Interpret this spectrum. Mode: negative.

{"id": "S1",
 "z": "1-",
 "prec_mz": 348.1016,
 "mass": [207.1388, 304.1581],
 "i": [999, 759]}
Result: Tentative composition C16H18N3O4S-. This scan alone may not settle the call. Retention 18.8 min. Energy setting: 35.

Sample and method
Listed for the study as a whole: Jatropha curcas, blank sample
MS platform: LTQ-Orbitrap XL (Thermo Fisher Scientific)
Run details: tissue: fruit; isolate: KDRI2022_SE15_JC0002; organism: Jatropha curcas; dev stage: stage 2
Project: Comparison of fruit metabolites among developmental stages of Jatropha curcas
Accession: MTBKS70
